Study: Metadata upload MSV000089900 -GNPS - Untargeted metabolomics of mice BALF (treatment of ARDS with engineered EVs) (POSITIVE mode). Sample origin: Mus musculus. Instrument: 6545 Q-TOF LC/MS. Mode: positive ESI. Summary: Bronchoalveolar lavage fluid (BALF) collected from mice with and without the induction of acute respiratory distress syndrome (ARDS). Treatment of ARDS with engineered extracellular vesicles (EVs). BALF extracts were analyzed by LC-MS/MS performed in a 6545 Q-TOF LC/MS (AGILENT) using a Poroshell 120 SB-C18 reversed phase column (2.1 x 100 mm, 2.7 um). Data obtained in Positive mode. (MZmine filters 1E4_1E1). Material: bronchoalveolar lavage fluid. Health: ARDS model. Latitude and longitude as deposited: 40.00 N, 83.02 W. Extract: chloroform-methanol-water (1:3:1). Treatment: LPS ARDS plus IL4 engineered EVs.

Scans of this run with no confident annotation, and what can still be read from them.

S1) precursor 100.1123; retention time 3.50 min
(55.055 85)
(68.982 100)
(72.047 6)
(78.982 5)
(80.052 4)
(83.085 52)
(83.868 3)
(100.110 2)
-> The ion is C6H14N+. Class: Organonitrogen compounds.
Peaks:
55.055: C4H7+ (C2H7N lost)
83.085: C6H11+ (NH3 lost)

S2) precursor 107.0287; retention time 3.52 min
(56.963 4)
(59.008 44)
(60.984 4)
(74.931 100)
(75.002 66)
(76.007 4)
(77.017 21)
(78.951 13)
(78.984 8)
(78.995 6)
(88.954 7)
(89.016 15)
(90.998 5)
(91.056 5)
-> Neutral losses: CH2O to 77.017, CH4O to 75.002.

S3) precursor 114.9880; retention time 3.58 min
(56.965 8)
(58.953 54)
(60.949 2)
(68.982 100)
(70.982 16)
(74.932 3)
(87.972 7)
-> Reads as inorganic or metal-containing ion.

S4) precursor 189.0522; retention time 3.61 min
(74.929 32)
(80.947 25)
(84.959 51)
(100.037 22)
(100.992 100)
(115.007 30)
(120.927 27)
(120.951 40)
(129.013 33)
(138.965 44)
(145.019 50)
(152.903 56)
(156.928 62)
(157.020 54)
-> Ion formula probably C6H9N2O5+. This spectrum alone may not be enough to confirm it. Much of the strong signal is not assigned to this ion.

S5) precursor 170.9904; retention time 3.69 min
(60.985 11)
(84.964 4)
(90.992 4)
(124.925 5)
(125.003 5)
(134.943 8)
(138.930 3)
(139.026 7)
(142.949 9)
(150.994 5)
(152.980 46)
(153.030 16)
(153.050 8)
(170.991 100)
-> The ion is C4H4NaO6+. A better scan would help confirm this.

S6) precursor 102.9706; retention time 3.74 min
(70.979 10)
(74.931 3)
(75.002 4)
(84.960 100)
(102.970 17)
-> Reads as inorganic or metal-containing ion.

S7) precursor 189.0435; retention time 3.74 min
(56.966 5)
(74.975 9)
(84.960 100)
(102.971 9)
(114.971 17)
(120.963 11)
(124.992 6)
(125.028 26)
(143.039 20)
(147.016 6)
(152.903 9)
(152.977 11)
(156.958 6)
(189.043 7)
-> Likely calcium adduct ion: CaC6H13O4+.

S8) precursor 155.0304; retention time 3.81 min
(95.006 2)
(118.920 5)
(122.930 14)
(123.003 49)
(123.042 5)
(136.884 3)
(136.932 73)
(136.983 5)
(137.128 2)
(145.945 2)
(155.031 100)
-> Reads as inorganic or metal-containing ion. A better scan would help confirm this.

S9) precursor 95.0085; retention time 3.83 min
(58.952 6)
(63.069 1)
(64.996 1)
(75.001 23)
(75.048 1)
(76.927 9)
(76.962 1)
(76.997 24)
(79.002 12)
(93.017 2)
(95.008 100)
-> Neutral losses: H2O to 76.997, HF to 75.001.

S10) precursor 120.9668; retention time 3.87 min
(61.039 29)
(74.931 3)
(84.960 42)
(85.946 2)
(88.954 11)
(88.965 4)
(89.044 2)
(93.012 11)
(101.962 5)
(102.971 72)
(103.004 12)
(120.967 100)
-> Reads as inorganic or metal-containing ion.

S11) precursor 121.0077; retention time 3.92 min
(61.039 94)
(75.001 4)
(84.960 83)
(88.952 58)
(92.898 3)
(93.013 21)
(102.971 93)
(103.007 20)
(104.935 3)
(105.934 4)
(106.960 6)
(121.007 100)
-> Reads as inorganic or metal-containing ion.

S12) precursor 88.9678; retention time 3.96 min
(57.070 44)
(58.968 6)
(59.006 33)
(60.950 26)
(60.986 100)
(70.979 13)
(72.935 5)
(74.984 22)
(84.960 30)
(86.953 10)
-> Reads as inorganic or metal-containing ion.

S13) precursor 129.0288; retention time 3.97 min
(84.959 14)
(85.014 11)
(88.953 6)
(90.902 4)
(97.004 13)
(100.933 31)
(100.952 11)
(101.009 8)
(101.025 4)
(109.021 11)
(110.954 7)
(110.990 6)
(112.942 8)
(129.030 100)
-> Reads as inorganic or metal-containing ion. A better scan would help confirm this.

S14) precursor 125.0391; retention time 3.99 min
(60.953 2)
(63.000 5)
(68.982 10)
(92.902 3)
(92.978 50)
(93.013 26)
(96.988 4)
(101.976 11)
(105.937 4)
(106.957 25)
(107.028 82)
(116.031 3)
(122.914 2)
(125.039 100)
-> Likely aluminium adduct ion: AlC2H10O4+.

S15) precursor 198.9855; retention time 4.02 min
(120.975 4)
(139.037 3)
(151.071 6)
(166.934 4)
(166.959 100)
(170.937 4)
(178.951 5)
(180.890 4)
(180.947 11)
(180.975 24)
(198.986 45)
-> Reads as inorganic or metal-containing ion.
